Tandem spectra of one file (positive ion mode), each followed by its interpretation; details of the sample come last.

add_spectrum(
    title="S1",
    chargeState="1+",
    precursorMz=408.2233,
    peaks={86.0602: (84, "C4H8NO+"), 95.0493: (52, "C6H7O+"), 99.0442: (155, "C5H7O2+"), 102.0551: (139, "C4H8NO2+"), 111.0442: (81, "C6H7O2+"), 113.0598: (57, "C6H9O2+"), 141.0911: (372, "C8H13O2+"), 146.0813: (57, "C6H12NO3+"), 160.0971: (55, "C7H14NO3+"), 178.1076: (1000, "C7H16NO4+"), 188.0920: (57, "C8H14NO4+"), 199.0964: (111, "C10H15O4+"), 244.1183: (68, "C11H18NO5+ loss of C7H16O4"), 262.1442: (122, "C15H20NO3+ loss of C3H14O6"), 270.1343: 52, 302.1613: 54, 358.1870: (55, "C17H28NO7+ loss of CH6O2"), 373.1264: 54, 376.1958: (395, "C17H30NO8+ loss of CH4O"), 390.1569: 111, 391.1373: 72, 408.2213: (517, "C18H34NO9+ precursor")}
)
Best ion formula, uncertain: C18H34NO9+. Confidence 0.59. Observed at 4.3 min.

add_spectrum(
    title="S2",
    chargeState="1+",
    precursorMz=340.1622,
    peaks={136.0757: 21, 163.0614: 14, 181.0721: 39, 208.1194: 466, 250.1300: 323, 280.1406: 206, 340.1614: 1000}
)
Precursor loses C2H4O2 to 280.1406, C5H8O4 to 208.1194. Observed at 4.4 min.

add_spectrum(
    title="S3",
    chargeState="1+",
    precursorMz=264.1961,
    peaks={107.0492: (225, "C7H7O+ loss of C9H19NO"), 133.0649: (185, "C9H9O+ loss of C7H17NO"), 145.0649: (48, "C10H9O+ loss of C6H17NO"), 147.0440: 66, 159.0806: 57, 201.1274: (180, "C14H17O+ loss of C2H9NO"), 246.0790: 32, 246.0842: 32, 246.1134: 50, 246.1503: 30, 246.1855: (974, "C16H24NO+ loss of H2O"), 264.1960: (1000, "C16H26NO2+ precursor")}
)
Likely Desvenlafaxine, CN(C)CC(c1ccc(O)cc1)C1(O)CCCCC1 (C16H25NO2, [M+H]+). Confidence 0.75. Observed at 4.3 min.
Possible structures for C16H25NO2 [M+H]+ (probability): Desvenlafaxine, CN(C)CC(c1ccc(O)cc1)C1(O)CCCCC1 (0.75); not listed (0.25)

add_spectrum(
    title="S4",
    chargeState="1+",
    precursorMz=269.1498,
    peaks={84.0810: (728, "C5H10N+ loss of C8H11NO4"), 93.0700: (118, "C7H9+ loss of C6H12N2O4"), 99.0442: (142, "C5H7O2+ loss of C8H14N2O2"), 105.0700: (158, "C8H9+ loss of C5H12N2O4"), 107.0856: (135, "C8H11+ loss of C5H10N2O4"), 109.0649: (133, "C7H9O+ loss of C6H12N2O3"), 123.0805: (162, "C8H11O+ loss of C5H10N2O3"), 125.0599: (125, "C7H9O2+ loss of C6H12N2O2"), 135.0804: (129, "C9H11O+ loss of C4H10N2O3"), 145.1012: (112, "C11H13+ loss of C2H8N2O4"), 149.0963: (126, "C10H13O+ loss of C3H8N2O3"), 163.0753: (122, "C10H11O2+ loss of C3H10N2O2"), 163.1119: (112, "C11H15O+ loss of C2H6N2O3"), 177.0911: (153, "C11H13O2+ loss of C2H8N2O2"), 178.1227: (116, "C11H16NO+ loss of C2H5NO3"), 187.1116: 111, 191.1066: (147, "C12H15O2+ loss of CH6N2O2"), 205.0855: (111, "C12H13O3+ loss of CH8N2O"), 223.1449: (499, "C12H19N2O2+ loss of CH2O2"), 233.1172: 194, 236.0945: 220, 251.1177: 1000}
)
Likely formula C13H20N2O4 ([M+H]+, ion C13H21N2O4+). This scan alone may not settle the call. Confidence 0.88. Observed at 4.4 min.

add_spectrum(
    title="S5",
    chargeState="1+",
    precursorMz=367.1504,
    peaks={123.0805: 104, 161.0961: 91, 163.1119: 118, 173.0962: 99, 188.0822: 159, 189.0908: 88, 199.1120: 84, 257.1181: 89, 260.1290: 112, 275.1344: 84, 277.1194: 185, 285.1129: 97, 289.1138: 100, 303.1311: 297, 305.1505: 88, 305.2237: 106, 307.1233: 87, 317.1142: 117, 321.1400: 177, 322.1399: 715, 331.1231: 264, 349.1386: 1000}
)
Precursor loses H2O to 349.1386. By mass alone: 163.1119 C11H15O+, 123.0805 C8H11O+. Observed at 4.4 min.

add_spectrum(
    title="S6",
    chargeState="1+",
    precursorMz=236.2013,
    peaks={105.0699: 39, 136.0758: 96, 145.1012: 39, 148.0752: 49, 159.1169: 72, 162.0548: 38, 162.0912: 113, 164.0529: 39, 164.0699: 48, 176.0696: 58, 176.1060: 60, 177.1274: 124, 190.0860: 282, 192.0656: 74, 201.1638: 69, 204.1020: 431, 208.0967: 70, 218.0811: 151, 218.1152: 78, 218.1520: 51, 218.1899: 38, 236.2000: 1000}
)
Best ion formula, uncertain: C15H26NO+. Observed at 4.4 min.

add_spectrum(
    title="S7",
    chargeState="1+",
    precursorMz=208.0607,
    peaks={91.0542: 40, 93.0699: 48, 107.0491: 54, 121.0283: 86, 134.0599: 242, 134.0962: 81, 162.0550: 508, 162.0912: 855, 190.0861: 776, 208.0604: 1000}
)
Best ion formula, uncertain: C10H10NO4+. This spectrum alone may not be enough to confirm it. Observed at 4.3 min.

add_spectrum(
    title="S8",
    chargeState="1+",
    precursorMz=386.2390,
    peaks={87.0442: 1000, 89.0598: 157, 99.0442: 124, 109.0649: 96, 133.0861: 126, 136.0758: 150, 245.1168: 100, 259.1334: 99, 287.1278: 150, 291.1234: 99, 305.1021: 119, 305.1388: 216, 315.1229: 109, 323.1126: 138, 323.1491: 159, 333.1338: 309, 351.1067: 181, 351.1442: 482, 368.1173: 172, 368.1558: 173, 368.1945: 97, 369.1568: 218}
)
Likely formula C16H32O9 ([M+NH4]+, ion C16H36NO9+). Observed at 4.4 min.

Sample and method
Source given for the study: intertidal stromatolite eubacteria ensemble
Acquired on: Q Exactive
Study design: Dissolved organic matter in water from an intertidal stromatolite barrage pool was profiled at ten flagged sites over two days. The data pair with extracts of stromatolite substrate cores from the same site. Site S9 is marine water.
Material: pool water (dissolved organic matter)
Extract: methanol (100%)
Setting: stromatolite barrage pool
Method: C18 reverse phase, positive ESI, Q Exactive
Site: S8
Study: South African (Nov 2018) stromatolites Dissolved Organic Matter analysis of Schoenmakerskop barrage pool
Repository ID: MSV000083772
